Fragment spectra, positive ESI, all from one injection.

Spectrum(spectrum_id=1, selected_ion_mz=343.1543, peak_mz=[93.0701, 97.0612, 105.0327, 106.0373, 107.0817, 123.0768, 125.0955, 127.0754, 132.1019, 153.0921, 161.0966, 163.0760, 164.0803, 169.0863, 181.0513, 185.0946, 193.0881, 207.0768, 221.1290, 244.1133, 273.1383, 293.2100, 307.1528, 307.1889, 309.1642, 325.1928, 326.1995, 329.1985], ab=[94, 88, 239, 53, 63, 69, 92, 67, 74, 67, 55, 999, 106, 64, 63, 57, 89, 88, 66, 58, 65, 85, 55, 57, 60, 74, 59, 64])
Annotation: [M+H]+ of C20H22O5; probably Di(propylene glycol) dibenzoate, CC(COCC(C)OC(=O)c1ccccc1)OC(=O)c1ccccc1 or a near isomer. Observed at 3.5 min.
Structure candidates for C20H22O5 [M+H]+, most likely first: Di(propylene glycol) dibenzoate, CC(COCC(C)OC(=O)c1ccccc1)OC(=O)c1ccccc1, p=0.43; 3-(3-benzoyloxypropoxy)propyl benzoate, O=C(OCCCOCCCOC(=O)c1ccccc1)c1ccccc1, p=0.06; 2-(2-benzoyloxypropoxy)propyl benzoate, CC(COC(=O)c1ccccc1)OCC(C)OC(=O)c1ccccc1, p=0.06; something else, p=0.45

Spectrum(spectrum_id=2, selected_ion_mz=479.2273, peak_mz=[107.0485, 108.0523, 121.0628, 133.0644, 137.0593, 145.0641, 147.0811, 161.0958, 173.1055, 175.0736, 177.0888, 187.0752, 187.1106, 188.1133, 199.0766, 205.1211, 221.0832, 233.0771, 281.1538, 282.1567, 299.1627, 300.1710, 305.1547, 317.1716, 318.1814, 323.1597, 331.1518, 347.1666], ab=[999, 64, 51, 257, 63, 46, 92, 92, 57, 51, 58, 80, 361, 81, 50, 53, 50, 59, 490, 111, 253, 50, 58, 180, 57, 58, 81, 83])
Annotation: Mass differences fit C6H10O5 to 317.1716, C6H12O6 to 299.1627. Main product ions: 281.1538 C19H21O2+, 107.0485 C7H7O+. Tentatively OCC1OC(OC(CCc2ccc(O)cc2)CC(O)CCc2ccc(O)cc2)C(O)C(O)C1O or a related isomer (C25H34O9, [M+H]+). Class: Diarylheptanoids. Observed at 3.2 min.
Structure candidates for C25H34O9 [M+H]+, most likely first: OCC1OC(OC(CCc2ccc(O)cc2)CC(O)CCc2ccc(O)cc2)C(O)C(O)C1O, p=0.32; OCC1OC(OC(CCc2ccc(O)cc2)C(O)CCCc2ccc(O)cc2)C(O)C(O)C1O, p=0.04; something else, p=0.64

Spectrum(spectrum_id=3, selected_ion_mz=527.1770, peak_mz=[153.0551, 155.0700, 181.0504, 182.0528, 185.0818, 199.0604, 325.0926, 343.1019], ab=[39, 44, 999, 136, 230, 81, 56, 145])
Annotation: Tentatively COc1cc(C(=O)OCC2OC(Oc3cc(OC)c(OC)c(OC)c3)C(O)C(O)C2O)cc(OC)c1O or a related isomer (C24H30O13, [M+H]+). Class: Tannins. Observed at 3.3 min.
Structure candidates for C24H30O13 [M+H]+, most likely first: COc1cc(C(=O)OCC2OC(Oc3cc(OC)c(OC)c(OC)c3)C(O)C(O)C2O)cc(OC)c1O, p=0.12; COc1cc(OC)c(OC2OC(COC(=O)c3cc(OC)c(O)c(OC)c3)C(O)C(O)C2O)c(OC)c1 (in silico), p=0.04; something else, p=0.84

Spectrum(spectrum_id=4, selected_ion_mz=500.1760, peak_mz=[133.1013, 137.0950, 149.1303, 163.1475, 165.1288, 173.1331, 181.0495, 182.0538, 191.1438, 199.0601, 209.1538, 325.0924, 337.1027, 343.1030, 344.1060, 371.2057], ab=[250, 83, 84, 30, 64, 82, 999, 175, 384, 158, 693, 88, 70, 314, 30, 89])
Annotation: C22H30NO12+; most likely C22H26O12 as [M+NH4]+. No structure assigned. This scan alone may not settle the call. Observed at 2.9 min.
Structure candidates for C22H26O12 [M+NH4]+, most likely first: 4-Hydroxy-2-methoxyphenol 1-O-(6-O-syringoyl)glucoside, COc1cc(O)ccc1OC1OC(COC(=O)c2cc(OC)c(O)c(OC)c2)C(O)C(O)C1O, p=0.30; COc1cc(OC2OC(COC(=O)c3cc(OC)c(O)c(OC)c3)C(O)C(O)C2O)ccc1O, p=0.13; COc1ccc(OC2OC(COC(=O)c3cc(OC)c(O)c(OC)c3)C(O)C(O)C2O)c(O)c1, p=0.07; something else, p=0.50

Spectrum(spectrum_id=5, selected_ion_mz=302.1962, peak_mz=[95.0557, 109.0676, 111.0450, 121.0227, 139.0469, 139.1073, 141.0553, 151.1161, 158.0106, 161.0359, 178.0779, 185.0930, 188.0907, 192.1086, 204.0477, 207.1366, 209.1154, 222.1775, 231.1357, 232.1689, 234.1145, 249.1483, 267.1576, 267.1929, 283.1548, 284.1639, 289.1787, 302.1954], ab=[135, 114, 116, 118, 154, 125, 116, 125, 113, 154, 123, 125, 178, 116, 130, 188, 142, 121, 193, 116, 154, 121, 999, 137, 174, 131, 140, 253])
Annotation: Mass differences fit H2O + NH3 to 267.1576. Ion formula probably C15H28NO5+. Much of the strong signal is not assigned to this ion. Observed at 3.2 min.

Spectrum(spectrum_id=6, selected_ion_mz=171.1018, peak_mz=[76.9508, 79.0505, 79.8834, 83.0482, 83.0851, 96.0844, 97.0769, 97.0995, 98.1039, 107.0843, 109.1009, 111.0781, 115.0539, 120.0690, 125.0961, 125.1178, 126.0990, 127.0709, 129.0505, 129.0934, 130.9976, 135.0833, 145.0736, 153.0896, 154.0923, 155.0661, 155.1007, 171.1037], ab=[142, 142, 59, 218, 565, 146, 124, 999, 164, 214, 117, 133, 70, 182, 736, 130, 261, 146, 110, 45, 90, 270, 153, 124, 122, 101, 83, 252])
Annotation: Mass differences fit CH2O2 to 125.0961, CH2O2 + H2O to 107.0843. Assigned ions: 125.0961 C8H13O+, 109.1009 C8H13+, 83.0851 C6H11+, 83.0482 C5H7O+. C9H15O3+; most likely C9H14O3 as [M+H]+. No structure assigned. Much of the strong signal is not assigned to this ion. Observed at 3.2 min.

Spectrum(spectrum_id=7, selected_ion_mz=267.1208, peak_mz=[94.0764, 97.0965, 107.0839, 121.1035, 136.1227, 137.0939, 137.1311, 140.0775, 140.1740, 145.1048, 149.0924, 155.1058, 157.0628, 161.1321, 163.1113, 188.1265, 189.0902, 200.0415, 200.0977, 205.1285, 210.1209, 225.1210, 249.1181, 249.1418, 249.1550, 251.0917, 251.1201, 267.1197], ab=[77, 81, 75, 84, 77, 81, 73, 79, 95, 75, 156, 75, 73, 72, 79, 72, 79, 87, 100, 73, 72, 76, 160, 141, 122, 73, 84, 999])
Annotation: Ion formula probably C12H20NaO5+. Another ion of the same compound would help confirm this. Observed at 3.4 min.

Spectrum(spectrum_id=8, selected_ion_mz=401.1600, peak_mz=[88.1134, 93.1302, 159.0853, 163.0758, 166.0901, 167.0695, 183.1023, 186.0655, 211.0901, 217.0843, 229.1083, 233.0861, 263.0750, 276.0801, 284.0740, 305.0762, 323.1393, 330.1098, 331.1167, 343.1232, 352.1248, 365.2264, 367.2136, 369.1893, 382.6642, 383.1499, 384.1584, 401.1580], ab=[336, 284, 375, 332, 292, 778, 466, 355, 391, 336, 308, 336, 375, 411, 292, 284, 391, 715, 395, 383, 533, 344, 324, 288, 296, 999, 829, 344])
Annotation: Mass differences fit H2O to 383.1499. Composition C22H25O7+; not identified further. This scan alone may not settle the call. Much of the strong signal is not assigned to this ion. Observed at 3.1 min.

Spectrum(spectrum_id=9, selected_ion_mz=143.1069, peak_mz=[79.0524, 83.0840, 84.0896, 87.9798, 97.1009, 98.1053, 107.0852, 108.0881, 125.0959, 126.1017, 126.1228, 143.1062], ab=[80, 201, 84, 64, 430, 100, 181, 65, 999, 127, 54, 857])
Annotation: Mass differences fit H2O to 125.0959, 2 H2O to 107.0852, CH2O2 to 97.1009. C8H15O2+; most likely C8H14O2 as [M+H]+. No structure assigned. This scan alone may not settle the call. Observed at 3.4 min.
Structure candidates for C8H14O2 [M+H]+, most likely first: gamma-Octanolactone, CCCCC1CCC(=O)O1, p=0.09; 3,6-Octanedione, CCC(=O)CCC(=O)CC, p=0.04; 6-methylheptane-2,5-dione, CC(=O)CCC(=O)C(C)C, p=0.03; 3-methylheptane-2,6-dione, CC(=O)CCC(C)C(C)=O, p=0.03; 2,5-Octanedione, CCCC(=O)CCC(C)=O, p=0.03; something else, p=0.78

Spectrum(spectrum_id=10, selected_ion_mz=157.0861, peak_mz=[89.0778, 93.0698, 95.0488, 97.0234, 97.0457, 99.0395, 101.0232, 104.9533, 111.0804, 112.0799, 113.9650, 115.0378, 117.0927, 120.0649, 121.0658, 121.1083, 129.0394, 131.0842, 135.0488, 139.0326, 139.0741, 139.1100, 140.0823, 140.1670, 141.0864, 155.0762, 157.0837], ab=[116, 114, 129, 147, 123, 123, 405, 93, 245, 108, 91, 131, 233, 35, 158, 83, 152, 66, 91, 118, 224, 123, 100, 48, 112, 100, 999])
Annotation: Mass differences fit H2O to 139.0741, 2 H2O to 121.0658, CH2O2 to 111.0804, C4H8 to 101.0232. Fragments with one fitting formula: 101.0232 C4H5O3+, 93.0698 C7H9+. Observed at 3.5 min.

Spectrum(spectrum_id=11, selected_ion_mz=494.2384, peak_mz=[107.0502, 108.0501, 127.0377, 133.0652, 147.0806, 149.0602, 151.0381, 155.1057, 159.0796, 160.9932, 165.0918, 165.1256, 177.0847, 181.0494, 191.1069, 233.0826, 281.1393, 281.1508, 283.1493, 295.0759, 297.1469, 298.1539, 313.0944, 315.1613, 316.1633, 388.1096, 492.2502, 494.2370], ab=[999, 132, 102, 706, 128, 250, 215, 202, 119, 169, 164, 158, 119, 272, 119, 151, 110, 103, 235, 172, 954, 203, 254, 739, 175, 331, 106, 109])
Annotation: Assigned ions: 297.1469 C19H21O3+, 181.0494 C9H9O4+, 149.0602 C9H9O2+, 133.0652 C9H9O+. Composition C25H36NO9+; not identified further. Observed at 3.3 min.

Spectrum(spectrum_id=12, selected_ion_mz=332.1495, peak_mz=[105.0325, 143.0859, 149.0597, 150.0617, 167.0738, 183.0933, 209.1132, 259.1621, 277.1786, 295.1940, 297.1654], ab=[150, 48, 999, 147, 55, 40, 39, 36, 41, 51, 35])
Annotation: Main product ions: 149.0597 C9H9O2+, 105.0325 C7H5O+. Ion formula probably C18H22NO5+. Observed at 3.2 min.

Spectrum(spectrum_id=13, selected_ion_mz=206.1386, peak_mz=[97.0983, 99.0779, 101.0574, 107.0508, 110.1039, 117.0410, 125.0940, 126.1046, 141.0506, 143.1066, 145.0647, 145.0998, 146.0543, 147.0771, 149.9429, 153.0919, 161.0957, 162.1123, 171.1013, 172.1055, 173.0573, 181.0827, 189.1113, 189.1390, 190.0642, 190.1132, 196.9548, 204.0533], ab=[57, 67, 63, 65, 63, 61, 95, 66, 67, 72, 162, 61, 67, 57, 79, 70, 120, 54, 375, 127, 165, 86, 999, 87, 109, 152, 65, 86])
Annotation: Mass differences fit NH3 to 189.1113, H2O + NH3 to 171.1013. Composition C9H20NO4+; not identified further. This scan alone may not settle the call. Observed at 3.2 min.

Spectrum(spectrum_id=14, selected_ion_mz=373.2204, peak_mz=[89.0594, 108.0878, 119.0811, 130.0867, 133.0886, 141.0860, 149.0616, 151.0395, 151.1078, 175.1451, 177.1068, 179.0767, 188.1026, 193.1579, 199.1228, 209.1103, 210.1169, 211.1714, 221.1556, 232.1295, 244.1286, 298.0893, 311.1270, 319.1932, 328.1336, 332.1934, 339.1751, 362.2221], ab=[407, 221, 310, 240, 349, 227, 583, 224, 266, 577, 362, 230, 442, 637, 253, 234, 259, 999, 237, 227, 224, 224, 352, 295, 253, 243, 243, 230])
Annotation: Mass differences fit C6H12O6 to 193.1579. Ion formula probably C19H33O7+. This scan alone may not settle the call. Much of the strong signal is not assigned to this ion. Observed at 3.2 min.

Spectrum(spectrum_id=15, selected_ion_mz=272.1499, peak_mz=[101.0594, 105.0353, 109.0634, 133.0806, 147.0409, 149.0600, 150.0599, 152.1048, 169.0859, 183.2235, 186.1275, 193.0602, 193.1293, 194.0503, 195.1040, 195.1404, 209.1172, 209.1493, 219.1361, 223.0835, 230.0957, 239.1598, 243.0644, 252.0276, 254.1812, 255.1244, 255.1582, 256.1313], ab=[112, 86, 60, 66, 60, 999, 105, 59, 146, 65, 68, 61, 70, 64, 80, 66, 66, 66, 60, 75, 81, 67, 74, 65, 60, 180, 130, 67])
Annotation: Ion formula probably C13H22NO5+. Observed at 3.5 min.
Structure candidates for C13H18O5 [M+NH4]+, most likely first: 2-[2-(2-hydroxyethoxy)ethoxy]ethyl benzoate, O=C(OCCOCCOCCO)c1ccccc1, p=0.20; something else, p=0.80

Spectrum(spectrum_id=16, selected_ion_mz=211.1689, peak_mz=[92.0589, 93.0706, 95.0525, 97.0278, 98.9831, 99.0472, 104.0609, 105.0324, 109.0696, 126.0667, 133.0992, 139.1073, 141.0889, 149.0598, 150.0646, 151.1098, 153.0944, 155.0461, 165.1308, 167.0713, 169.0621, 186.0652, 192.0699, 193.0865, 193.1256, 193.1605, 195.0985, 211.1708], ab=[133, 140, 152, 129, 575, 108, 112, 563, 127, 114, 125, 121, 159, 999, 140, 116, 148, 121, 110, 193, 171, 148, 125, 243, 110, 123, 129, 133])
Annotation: Assigned ions: 97.0278 C5H5O2+, 93.0706 C7H9+. Ion formula probably C13H23O2+. Observed at 3.2 min.

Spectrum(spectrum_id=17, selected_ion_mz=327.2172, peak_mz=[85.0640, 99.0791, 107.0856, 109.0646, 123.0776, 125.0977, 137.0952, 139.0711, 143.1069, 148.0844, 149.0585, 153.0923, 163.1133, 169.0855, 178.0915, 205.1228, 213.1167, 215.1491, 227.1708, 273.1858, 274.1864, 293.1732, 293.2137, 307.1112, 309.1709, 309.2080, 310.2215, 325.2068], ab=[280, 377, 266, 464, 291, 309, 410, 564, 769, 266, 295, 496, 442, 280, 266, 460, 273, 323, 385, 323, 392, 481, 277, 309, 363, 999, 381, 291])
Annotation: Mass differences fit 3 H2O to 273.1858. Composition C18H31O5+; not identified further. Much of the strong signal is not assigned to this ion. Observed at 3.4 min.

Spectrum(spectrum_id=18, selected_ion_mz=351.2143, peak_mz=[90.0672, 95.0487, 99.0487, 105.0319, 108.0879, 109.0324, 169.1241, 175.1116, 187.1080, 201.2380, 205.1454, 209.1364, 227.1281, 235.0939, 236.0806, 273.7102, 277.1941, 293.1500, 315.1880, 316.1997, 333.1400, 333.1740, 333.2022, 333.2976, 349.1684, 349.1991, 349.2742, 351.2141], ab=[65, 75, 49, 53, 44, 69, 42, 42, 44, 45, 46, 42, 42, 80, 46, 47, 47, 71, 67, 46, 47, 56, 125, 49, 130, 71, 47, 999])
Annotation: Mass differences fit H2O to 333.2022. Ion formula probably C18H32NaO5+. Another ion of the same compound would help confirm this. Observed at 3.5 min.

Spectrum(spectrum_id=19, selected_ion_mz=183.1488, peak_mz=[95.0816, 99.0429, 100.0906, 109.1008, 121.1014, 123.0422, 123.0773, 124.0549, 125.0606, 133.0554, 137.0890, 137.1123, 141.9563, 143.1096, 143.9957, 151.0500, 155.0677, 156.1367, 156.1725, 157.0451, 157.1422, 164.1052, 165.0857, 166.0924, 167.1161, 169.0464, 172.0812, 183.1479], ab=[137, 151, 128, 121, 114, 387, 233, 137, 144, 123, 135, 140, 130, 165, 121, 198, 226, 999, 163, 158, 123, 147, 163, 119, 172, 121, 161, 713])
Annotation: Mass differences fit HCN to 156.1367. Ion formula probably C10H19N2O+. The call may need more than this one scan. Much of the strong signal is not assigned to this ion. Observed at 3.3 min.

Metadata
Organism: Homo sapiens
Mass spectrometer: maXis
Preparation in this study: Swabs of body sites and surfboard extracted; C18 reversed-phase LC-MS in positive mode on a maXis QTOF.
Material: skin swab: Head
Method: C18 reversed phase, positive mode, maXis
Study: Surferbiome Ireland
